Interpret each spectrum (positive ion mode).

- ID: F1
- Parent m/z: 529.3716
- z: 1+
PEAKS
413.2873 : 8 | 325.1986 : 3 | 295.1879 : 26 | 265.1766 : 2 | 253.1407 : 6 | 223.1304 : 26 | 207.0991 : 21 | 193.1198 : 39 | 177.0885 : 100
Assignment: Tentative formulas, best first: C27H54NaO8+, score 0.27. RT = 7.9 min

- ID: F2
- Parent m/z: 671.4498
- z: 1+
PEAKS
671.4496 : 100 C38H64NaO8+ (precursor) | 546.9265 : 1 | 391.2096 : 18 C20H32NaO6+ | 337.2739 : 2 C21H37O3+ | 335.1833 : 27 C17H28NaO5+ | 334.8198 : 1 | 333.8533 : 1 | 333.2020 : 1 | 277.1796 : 1 C17H25O3+ | 266.1840 : 5
265.1798 : 7 C16H25O3+ | 212.1093 : 1 | 211.1096 : 2 C13H16NaO+ | 191.1064 : 2 C12H15O2+ | 177.0904 : 1 | 167.0658 : 1 | 155.0467 : 3 C9H8NaO+ | 136.0835 : 1 | 135.0808 : 4 C9H11O+ | 131.1066 : 1
98.9848 : 8 | 95.0859 : 1
Assignment: Tentative composition C38H64NaO8+. RT = 8.3 min

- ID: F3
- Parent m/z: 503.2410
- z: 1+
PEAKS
503.2418 : 51 C29H36NaO6+ (precursor) | 485.2327 : 4 | 367.1152 : 100 C19H20NaO6+ | 349.1046 : 15 C19H18NaO5+ | 323.0892 : 24 C17H16NaO5+ | 295.0581 : 35 C15H12NaO5+ | 277.0490 : 3 | 251.0322 : 4 C13H8NaO4+ | 177.0896 : 3
Assignment: Tentative composition C29H36NaO6+. RT = 7.9 min

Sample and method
Species: Hypericum kalmianum
Instrument: Orbitrap Fusion
Material: leaf
Setting: botanical garden, adult live plants
Data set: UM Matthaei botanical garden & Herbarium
